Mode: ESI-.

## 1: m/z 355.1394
59.0138 [4]
67.0188 [6] C4H3O-
71.0137 [5] C3H3O2-
80.0267 [9]
93.0344 [26] C6H5O-
111.0451 [5] C6H7O2-
119.0862 [4]
130.0872 [9]
135.0296 [9] C4H7O5-
135.0448 [6] C8H7O2-
137.0242 [5] C7H5O3-
137.0973 [6] C9H13O-
142.9982 [4]
149.0966 [4]
155.0348 [4] C7H7O4-
173.0452 [100] C7H9O5-
174.0487 [5]
179.0350 [6] C9H7O4-
181.0867 [25] C10H13O3-
193.0867 [18] C11H13O3-
221.0810 [4]
355.1408 [4] C17H23O8- precursor
ID: Best ion formula, uncertain: C17H23O8-. (p = 0.59). Collision energy 27.5.

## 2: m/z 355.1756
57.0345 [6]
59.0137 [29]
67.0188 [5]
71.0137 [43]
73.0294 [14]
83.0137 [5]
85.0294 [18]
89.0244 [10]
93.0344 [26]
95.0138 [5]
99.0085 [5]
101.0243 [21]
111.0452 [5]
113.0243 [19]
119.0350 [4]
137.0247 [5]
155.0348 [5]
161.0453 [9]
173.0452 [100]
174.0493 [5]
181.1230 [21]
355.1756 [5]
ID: By mass alone: 113.0243 C5H5O3-, 101.0243 C4H5O3-, 99.0085 C4H3O3-, 93.0344 C6H5O-, 89.0244 C3H5O3-, 85.0294 C4H5O2-, 73.0294 C3H5O2-, 71.0137 C3H3O2-, 59.0137 C2H3O2-, 57.0345 C3H5O-. Collision energy 27.5.

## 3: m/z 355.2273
122.0372 [11] C7H6O2-•
135.0451 [21] C8H7O2-
149.0969 [8] C10H13O-
161.0964 [9]
163.0763 [5] C10H11O2-
163.1126 [51] C11H15O-
164.0842 [16] C10H12O2-•
164.1156 [5]
165.0918 [9] C10H13O2-
177.0919 [77] C11H13O2-
178.0993 [20]
179.1075 [76] C11H15O2-
180.1110 [5]
191.1075 [12] C12H15O2-
193.0865 [8]
298.1568 [51]
299.1594 [7]
337.2168 [50]
338.2206 [9]
340.2037 [94]
341.2076 [13]
355.2272 [100] C23H31O3- precursor
ID: Likely formula C23H32O3 ([M-H]-, ion C23H31O3-). (p = 0.99). Collision energy 27.5.

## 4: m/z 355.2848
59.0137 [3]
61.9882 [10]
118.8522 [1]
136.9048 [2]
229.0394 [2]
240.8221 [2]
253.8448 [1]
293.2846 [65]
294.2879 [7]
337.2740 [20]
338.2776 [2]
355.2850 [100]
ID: The ion is C21H39O4-. Collision energy 27.5.

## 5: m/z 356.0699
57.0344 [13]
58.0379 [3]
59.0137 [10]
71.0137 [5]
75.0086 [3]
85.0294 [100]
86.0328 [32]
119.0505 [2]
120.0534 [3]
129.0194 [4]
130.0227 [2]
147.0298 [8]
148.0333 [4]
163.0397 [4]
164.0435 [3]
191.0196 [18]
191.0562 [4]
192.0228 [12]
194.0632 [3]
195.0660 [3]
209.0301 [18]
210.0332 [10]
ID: By mass alone: 85.0294 C4H5O2-, 71.0137 C3H3O2-, 59.0137 C2H3O2-, 57.0344 C3H5O-. Collision energy 27.5.

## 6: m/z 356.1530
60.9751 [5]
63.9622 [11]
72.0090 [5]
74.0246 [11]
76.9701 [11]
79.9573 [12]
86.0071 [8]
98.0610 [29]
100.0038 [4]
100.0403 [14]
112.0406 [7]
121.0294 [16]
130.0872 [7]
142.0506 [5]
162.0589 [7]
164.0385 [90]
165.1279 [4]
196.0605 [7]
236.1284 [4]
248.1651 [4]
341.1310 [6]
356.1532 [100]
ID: By mass alone: 130.0872 C6H12NO2-, 121.0294 C7H5O2-, 112.0406 C5H6NO2-, 100.0403 C4H6NO2-, 98.0610 C5H8NO-, 74.0246 C2H4NO2-, 72.0090 C2H2NO2-. Collision energy 27.5.

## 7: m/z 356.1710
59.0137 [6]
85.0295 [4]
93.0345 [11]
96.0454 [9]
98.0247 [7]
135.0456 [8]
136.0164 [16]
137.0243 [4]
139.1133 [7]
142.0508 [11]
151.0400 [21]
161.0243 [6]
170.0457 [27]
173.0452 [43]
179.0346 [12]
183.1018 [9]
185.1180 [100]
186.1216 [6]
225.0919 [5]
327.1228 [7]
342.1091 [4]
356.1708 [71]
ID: By mass alone: 151.0400 C8H7O3-, 142.0508 C6H8NO3-, 139.1133 C9H15O-, 98.0247 C4H4NO2-, 96.0454 C5H6NO-, 93.0345 C6H5O-, 59.0137 C2H3O2-. Collision energy 27.5.

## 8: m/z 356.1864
58.0297 [22] C2H4NO-
72.0090 [8] C2H2NO2-
147.0451 [35] C9H7O2-
164.0714 [100] C9H10NO2-
165.0751 [6]
356.1863 [48] C21H26NO4- precursor
ID: Likely formula C21H27NO4 ([M-H]-, ion C21H26NO4-). (p = 0.81). Collision energy 27.5.
Chance of each structure for C21H27NO4 [M-H]-: (-)jasmonic acid L-phenylalanine, CCC=CCC1C(=O)CCC1CC(=O)NC(Cc1ccccc1)C(=O)O: 34%; none of these: 66%

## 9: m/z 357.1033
59.0137 [27] C2H3O2-
71.0138 [22] C3H3O2-
73.0292 [13] C3H5O2-
75.0085 [21] C2H3O3-
85.0292 [9] C4H5O2-
87.0087 [53] C3H3O3-
89.0242 [22] C3H5O3-
101.0243 [9] C4H5O3-
105.0191 [15] C3H5O4-
108.9017 [29]
110.8988 [11]
113.0247 [13] C5H5O3-
165.0396 [65]
274.9486 [11]
281.0888 [10] C10H17O9- (C2H4O3 lost)
336.1151 [9]
357.1028 [100] C12H21O12- precursor
ID: Likely formula C12H22O12 ([M-H]-, ion C12H21O12-). (p = 0.72). Collision energy 27.5.

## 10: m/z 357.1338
59.0138 [12] C2H3O2-
71.0138 [12] C3H3O2-
101.0243 [11] C4H5O3-
109.0292 [17] C6H5O2-
134.0372 [60] C8H6O2-•
136.0165 [16] C7H4O3-•
149.0605 [9] C9H9O2-
151.0396 [12] C8H7O3-
160.0165 [22]
175.0397 [36] C10H7O3-
176.0471 [8]
181.0712 [9]
189.0556 [14] C11H9O3-
190.0632 [8]
191.0709 [7] C11H11O3-
193.0503 [100] C10H9O4-
195.0665 [7] C10H11O4-
279.0662 [12] C17H11O4- (C3H10O2 lost)
294.0914 [7]
312.0996 [16]
327.1232 [93]
328.1269 [11]
ID: Best ion formula, uncertain: C20H21O6-. (p = 0.57). Collision energy 27.5.

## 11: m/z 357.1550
93.0345 [3]
111.0453 [3]
133.0292 [2]
139.1127 [5] C9H15O-
155.0352 [3]
165.0915 [2]
173.0455 [6] C7H9O5-
183.1024 [100] C10H15O3-
184.1054 [7]
297.0390 [4]
298.0475 [2]
357.1546 [12] C17H25O8- precursor
ID: Likely formula C17H26O8 ([M-H]-, ion C17H25O8-). (p = 0.77). Collision energy 27.5.

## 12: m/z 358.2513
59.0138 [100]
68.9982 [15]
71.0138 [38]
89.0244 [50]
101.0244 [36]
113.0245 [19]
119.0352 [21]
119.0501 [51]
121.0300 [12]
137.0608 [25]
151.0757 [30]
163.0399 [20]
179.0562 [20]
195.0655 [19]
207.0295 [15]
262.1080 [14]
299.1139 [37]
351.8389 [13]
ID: By mass alone: 119.0501 C8H7O-, 119.0352 C4H7O4-, 113.0245 C5H5O3-, 101.0244 C4H5O3-, 89.0244 C3H5O3-, 71.0138 C3H3O2-, 59.0138 C2H3O2-. Ranked ion formulas (unconfirmed): C19H37NO3P- (57% of fragment height). Collision energy 27.5.

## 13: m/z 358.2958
59.0137 [100] C2H3O2-
69.9031 [4]
71.0137 [4] C3H3O2-
89.0243 [7] C3H5O3-
101.0241 [3]
119.0348 [2]
119.0499 [3]
299.1119 [5]
ID: Best ion formula, uncertain: C20H40NO4-. (p = 0.83). Collision energy 27.5.

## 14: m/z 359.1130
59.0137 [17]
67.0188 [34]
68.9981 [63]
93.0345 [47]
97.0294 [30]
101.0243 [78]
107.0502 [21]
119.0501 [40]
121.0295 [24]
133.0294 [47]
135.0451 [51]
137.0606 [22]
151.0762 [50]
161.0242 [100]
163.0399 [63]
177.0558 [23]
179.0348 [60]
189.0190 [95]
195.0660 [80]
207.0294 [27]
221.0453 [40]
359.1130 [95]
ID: By mass alone: 119.0501 C8H7O-, 107.0502 C7H7O-, 101.0243 C4H5O3-, 97.0294 C5H5O2-, 93.0345 C6H5O-, 67.0188 C4H3O-, 59.0137 C2H3O2-. Collision energy 27.5.

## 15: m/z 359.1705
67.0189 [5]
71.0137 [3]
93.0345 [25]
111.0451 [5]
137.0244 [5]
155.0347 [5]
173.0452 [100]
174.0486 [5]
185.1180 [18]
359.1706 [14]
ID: By mass alone: 137.0244 C7H5O3-, 93.0345 C6H5O-. Collision energy 27.5.

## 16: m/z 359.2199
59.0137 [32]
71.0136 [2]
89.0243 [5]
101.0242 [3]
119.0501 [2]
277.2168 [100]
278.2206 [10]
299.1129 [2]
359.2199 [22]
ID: By mass alone: 89.0243 C3H5O3-, 59.0137 C2H3O2-. Collision energy 27.5.

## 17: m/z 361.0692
59.0137 [14] C2H3O2-
71.0138 [9] C3H3O2-
72.9931 [5] C2HO3-
85.0295 [2]
89.0245 [6] C3H5O3-
101.0244 [5] C4H5O3-
113.0241 [2]
117.0346 [14] C8H5O-
119.0502 [7] C8H7O-
145.0294 [100] C9H5O2-
146.0328 [6]
163.0399 [13] C9H7O3-
163.0761 [2]
181.0863 [4]
187.0398 [5] C11H7O3-
197.9919 [2]
198.9994 [6]
325.0925 [35]
326.0962 [4]
ID: Likely formula C15H18O8 ([M+Cl]-, ion C15H18ClO8-). Class: Cinnamic acids and derivatives. (p = 0.99). Collision energy 27.5.
Chance of each structure for C15H18O8 [M+Cl]-: O=C(C=Cc1ccc(O)cc1)OC1C(O)OC(CO)C(O)C1O: 21%; O=C(C=Cc1ccc(O)cc1)OC1C(CO)OC(O)C(O)C1O: 5%; none of these: 74%

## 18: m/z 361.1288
59.0137 [7] C2H3O2-
67.0188 [22] C4H3O-
68.9981 [56] C3HO2-
69.0345 [34] C4H5O-
95.0137 [5] C5H3O2-
95.0501 [11] C6H7O-
101.0243 [100] C4H5O3-
102.0278 [3]
111.0087 [37] C5H3O3-
121.0294 [4]
125.0246 [9] C6H5O3-
127.0400 [45] C6H7O3-
137.0606 [9] C8H9O2-
139.0036 [21]
139.0399 [10] C7H7O3-
143.0345 [4]
149.0239 [3]
153.0192 [9] C7H5O4-
171.0296 [14] C7H7O5-
259.0967 [15]
291.0870 [87]
292.0907 [9]
ID: [M-H]- of C19H22O7; a weak lead is C=CC1C(O)OC=C(C(=O)OC)C1CC(=O)OCCc1ccc(O)cc1 or something close to it. (p = 0.50). Collision energy 27.5.
Chance of each structure for C19H22O7 [M-H]-: C=CC1C(O)OC=C(C(=O)OC)C1CC(=O)OCCc1ccc(O)cc1: 29%; COC(=O)C1=COC(C)C(C=O)C1CC(=O)OCCc1ccc(O)cc1: 5%; none of these: 66%

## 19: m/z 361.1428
58.0297 [8] C2H4NO-
74.0246 [17] C2H4NO2-
96.0454 [9] C5H6NO-
97.0405 [10] C4H5N2O-
99.0562 [16] C4H7N2O-
108.0453 [12] C6H6NO-
112.0404 [11] C5H6NO2-
112.0767 [13] C6H10NO-
113.0355 [7] C4H5N2O2-
124.0403 [9] C6H6NO2-
125.0481 [6]
127.0512 [15] C5H7N2O2-
133.0691 [15] C6H13OS-
140.0716 [17] C7H10NO2-
155.0824 [29] C7H11N2O2-
155.1076 [9] C9H15O2-
165.0667 [21] C8H9N2O2-
183.0771 [52] C8H11N2O3-
199.0971 [8] C10H15O4-
227.0669 [100]
228.0705 [6]
361.1437 [19] C15H25N2O6S- precursor
ID: Likely formula C15H26N2O6S ([M-H]-, ion C15H25N2O6S-). (p = 0.77). Collision energy 27.5.

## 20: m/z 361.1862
57.0343 [2]
58.0058 [2]
59.0137 [25] C2H3O2-
71.0138 [17] C3H3O2-
72.9928 [2] C2HO3-
73.0293 [3] C3H5O2-
83.0138 [3] C4H3O2-
85.0294 [8] C4H5O2-
88.0403 [13]
89.0245 [6] C3H5O3-
99.0086 [2] C4H3O3-
101.0244 [11] C4H5O3-
113.0244 [5] C5H5O3-
115.0036 [4] C4H3O4-
132.0302 [42]
137.0600 [2]
155.1074 [2] C9H15O2-
173.0448 [2]
181.1229 [6] C11H17O2-
199.1336 [7] C11H19O3-
343.1746 [2]
361.1860 [100] C17H29O8- precursor
ID: Best ion formula, uncertain: C17H29O8-. (p = 0.83). Collision energy 27.5.

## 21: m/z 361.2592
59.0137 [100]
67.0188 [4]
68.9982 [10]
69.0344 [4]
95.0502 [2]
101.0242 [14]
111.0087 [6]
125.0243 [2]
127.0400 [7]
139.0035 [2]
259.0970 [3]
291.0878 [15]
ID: Ranked ion formulas (unconfirmed): C19H37O6- (71% of fragment height). Top candidate: [M-H]- of C19H38O6. If C19H37O6-: peaks explained: 127.0400 C6H7O3-, 111.0087 C5H3O3-, 101.0242 C4H5O3-, 69.0344 C4H5O-, 68.9982 C3HO2-, 59.0137 C2H3O2-. Collision energy 27.5.

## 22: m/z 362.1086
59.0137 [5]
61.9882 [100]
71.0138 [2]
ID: Ranked ion formulas (unconfirmed): C14H20NO10- (89% of fragment height). Collision energy 27.5.

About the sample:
Organism listed for the study: Osmanthus fragrans
Instrument: Q Exactive
Data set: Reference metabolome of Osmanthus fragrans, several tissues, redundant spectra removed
